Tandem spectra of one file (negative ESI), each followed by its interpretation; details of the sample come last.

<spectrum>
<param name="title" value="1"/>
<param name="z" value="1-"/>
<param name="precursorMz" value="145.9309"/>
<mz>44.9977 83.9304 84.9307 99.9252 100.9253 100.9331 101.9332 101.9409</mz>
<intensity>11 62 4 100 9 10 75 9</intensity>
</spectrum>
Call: Likely inorganic or metal-containing ion. Observed at 14.0 min. Collision energy 35.

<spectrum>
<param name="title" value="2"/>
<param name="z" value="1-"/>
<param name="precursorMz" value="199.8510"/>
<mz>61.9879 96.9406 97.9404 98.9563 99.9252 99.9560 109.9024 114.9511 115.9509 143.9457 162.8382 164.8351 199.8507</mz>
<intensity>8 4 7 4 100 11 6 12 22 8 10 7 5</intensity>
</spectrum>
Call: Likely inorganic or metal-containing ion. Observed at 13.9 min. Collision energy 35.

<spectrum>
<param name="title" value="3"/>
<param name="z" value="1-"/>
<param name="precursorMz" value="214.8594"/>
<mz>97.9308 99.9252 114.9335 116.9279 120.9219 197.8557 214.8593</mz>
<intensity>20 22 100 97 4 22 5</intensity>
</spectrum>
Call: Likely inorganic or metal-containing ion. Observed at 13.8 min. Collision energy 35.

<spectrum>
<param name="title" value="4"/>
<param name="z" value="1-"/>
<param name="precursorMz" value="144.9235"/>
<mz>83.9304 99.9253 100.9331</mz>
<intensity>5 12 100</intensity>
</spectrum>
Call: Likely inorganic or metal-containing ion. Observed at 13.8 min. Collision energy 35.

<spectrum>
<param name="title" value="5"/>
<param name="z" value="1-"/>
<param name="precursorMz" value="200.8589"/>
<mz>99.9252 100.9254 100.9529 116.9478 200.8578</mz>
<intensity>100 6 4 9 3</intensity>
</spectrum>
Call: Likely inorganic or metal-containing ion. Observed at 13.8 min. Collision energy 35.

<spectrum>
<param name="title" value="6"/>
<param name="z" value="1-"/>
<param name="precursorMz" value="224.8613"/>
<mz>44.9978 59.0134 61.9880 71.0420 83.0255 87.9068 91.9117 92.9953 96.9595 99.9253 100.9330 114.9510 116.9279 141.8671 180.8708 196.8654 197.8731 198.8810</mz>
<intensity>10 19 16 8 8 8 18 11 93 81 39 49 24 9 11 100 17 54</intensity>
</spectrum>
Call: Likely inorganic or metal-containing ion. Observed at 13.9 min. Collision energy 35.

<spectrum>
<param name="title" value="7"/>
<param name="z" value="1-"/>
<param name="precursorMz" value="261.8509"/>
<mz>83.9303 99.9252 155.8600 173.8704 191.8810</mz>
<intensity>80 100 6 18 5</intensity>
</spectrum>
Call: Likely inorganic or metal-containing ion. Observed at 13.9 min. Collision energy 35.

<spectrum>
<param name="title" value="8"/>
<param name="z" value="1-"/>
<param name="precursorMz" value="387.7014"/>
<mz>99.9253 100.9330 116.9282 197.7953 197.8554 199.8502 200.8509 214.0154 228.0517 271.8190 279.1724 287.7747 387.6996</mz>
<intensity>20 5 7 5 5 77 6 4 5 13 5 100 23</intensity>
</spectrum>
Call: Likely inorganic or metal-containing ion. Observed at 13.9 min. Collision energy 35.

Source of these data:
Organism: Homo sapiens
Mass spectrometer: Thermo Orbitrap Fusion Lumos Tribrid
Method: reversed-phase negative
Material: bone marrow serum
Time: day 28 after CAR T infusion
Clinical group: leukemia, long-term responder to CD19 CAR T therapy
Treatment: CD19 CAR T cell therapy
Sample metadata: outcome: Long-term responders
Dataset: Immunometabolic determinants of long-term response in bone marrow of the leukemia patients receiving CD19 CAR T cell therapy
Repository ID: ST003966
